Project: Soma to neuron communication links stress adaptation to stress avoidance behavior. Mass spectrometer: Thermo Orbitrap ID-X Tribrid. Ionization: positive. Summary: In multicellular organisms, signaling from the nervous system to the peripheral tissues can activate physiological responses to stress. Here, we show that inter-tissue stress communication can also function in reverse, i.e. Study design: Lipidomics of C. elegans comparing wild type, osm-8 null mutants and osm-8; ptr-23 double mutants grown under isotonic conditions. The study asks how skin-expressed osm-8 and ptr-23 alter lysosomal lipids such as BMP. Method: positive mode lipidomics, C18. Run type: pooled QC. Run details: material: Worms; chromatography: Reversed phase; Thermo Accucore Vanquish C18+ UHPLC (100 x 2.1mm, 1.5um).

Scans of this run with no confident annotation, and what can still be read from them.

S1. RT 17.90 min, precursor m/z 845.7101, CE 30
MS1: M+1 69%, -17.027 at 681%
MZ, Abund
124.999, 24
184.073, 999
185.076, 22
Best ion formula, uncertain: C48H98N2O7P+.
Assigned peaks: m/z 184.073 C5H15NO4P+

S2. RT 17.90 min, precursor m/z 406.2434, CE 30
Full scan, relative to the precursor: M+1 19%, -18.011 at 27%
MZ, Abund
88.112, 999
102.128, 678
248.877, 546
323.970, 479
Best ion formula, uncertain: C19H36NO8+. A better scan would help confirm this.
Structure candidates for C19H32O8 [M+NH4]+, most likely first: C=CC(=O)OCCOCC(CC)(COCCOC)COCCOC(=O)C=C 0.10; not listed 0.90
Assigned peaks: m/z 102.128 C6H16N+; m/z 88.112 C5H14N+

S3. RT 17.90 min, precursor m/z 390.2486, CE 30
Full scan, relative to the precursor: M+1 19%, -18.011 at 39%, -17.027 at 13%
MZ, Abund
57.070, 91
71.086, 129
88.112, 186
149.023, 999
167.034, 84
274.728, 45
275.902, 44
Small ions: 88.112 C5H14N+, 71.086 C5H11+, 57.070 C4H9+. Formula: undetermined. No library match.

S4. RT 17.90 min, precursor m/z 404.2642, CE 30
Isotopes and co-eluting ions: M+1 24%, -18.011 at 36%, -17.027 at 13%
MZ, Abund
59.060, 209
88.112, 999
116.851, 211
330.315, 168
Best ion formula, uncertain: C20H38NO7+. Another ion of the same compound would help confirm this.
Assigned peaks: m/z 88.112 C5H14N+

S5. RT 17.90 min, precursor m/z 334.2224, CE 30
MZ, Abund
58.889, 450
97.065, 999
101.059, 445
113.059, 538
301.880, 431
Ion formula C16H32NO6+; adduct and structure open. A better scan would help confirm this. The spectrum may be mixed.
Assigned peaks: m/z 113.059 C6H9O2+; m/z 101.059 C5H9O2+; m/z 97.065 C6H9O+

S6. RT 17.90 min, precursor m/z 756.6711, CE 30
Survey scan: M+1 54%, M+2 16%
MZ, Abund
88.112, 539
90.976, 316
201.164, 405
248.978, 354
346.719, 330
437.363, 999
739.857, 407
Best ion formula, uncertain: C45H90NO7+. A better scan would help confirm this. Much of the strong signal is not assigned to this ion.

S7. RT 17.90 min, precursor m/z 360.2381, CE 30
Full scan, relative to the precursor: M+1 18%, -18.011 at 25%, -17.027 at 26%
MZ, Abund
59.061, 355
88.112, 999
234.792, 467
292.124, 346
Best ion formula, uncertain: C18H34NO6+. A better scan would help confirm this. Much of the strong signal is not assigned to this ion.

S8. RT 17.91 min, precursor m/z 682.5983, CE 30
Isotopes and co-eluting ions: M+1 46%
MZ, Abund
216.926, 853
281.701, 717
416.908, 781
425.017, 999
Likely inorganic or metal-containing ion.

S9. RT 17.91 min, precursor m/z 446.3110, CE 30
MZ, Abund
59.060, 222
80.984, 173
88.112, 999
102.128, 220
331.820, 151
Small ions: 102.128 C6H16N+, 88.112 C5H14N+, 59.060 C2H7N2+. Formula: undetermined. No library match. The spectrum may be mixed.

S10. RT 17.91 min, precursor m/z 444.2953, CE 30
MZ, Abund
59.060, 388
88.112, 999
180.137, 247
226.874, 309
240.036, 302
Small ions: 88.112 C5H14N+, 59.060 C2H7N2+. Formula: undetermined. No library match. The spectrum may be mixed.

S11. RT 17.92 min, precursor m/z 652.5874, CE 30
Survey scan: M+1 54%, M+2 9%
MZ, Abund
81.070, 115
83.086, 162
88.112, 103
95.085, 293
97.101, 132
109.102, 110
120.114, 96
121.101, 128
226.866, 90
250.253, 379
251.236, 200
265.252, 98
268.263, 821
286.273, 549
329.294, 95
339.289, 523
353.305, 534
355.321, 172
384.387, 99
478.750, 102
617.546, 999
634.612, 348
Ion formula C40H78NO5+; adduct and structure open. Likely class: Glycerolipids.
Assigned peaks: m/z 355.321 C22H43O3+; m/z 353.305 C22H41O3+; m/z 339.289 C21H39O3+; m/z 286.273 C17H36NO2+; m/z 268.263 C17H34NO+; m/z 265.252 C18H33O+; m/z 251.236 C17H31O+; m/z 121.101 C9H13+; m/z 109.102 C8H13+; m/z 97.101 C7H13+; m/z 95.085 C7H11+; m/z 83.086 C6H11+; m/z 81.070 C6H9+

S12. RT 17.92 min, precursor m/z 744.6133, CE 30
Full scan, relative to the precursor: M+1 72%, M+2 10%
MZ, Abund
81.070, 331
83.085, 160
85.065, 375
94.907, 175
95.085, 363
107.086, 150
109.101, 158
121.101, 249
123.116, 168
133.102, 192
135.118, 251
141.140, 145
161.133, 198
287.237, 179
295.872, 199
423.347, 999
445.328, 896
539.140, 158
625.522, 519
Best ion formula, uncertain: C46H82NO6+. Likely class: Glycerolipids.
Assigned peaks: m/z 625.522 C44H67NO+•; m/z 423.347 C26H47O4+; m/z 287.237 C20H31O+; m/z 133.102 C10H13+; m/z 123.116 C9H15+; m/z 121.101 C9H13+; m/z 109.101 C8H13+; m/z 107.086 C8H11+; m/z 95.085 C7H11+; m/z 85.065 C5H9O+; m/z 83.085 C6H11+; m/z 81.070 C6H9+

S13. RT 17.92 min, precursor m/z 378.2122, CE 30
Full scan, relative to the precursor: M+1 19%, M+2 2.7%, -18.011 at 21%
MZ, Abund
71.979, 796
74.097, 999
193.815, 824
Best ion formula, uncertain: C17H32NO8+. A better scan would help confirm this.

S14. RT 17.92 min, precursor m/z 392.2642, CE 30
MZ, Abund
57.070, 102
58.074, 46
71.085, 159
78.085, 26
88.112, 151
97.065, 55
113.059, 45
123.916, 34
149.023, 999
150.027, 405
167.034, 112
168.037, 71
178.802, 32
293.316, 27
Best ion formula, uncertain: C19H38NO7+. Another ion of the same compound would help confirm this. The spectrum may be mixed.
Assigned peaks: m/z 167.034 C8H7O4+; m/z 149.023 C8H5O3+; m/z 113.059 C6H9O2+; m/z 97.065 C6H9O+; m/z 88.112 C5H14N+; m/z 71.085 C5H11+; m/z 57.070 C4H9+

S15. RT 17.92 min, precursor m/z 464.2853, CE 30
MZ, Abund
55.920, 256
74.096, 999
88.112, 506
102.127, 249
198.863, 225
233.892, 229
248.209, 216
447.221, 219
Best ion formula, uncertain: C22H42NO9+. Another ion of the same compound would help confirm this. The spectrum may be mixed.
Assigned peaks: m/z 102.127 C6H16N+; m/z 88.112 C5H14N+; m/z 74.096 C4H12N+

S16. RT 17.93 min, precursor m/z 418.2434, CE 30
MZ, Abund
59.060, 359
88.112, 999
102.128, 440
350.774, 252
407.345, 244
Small ions: 102.128 C6H16N+, 88.112 C5H14N+, 59.060 C2H7N2+. Formula: undetermined. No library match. The spectrum may be mixed.
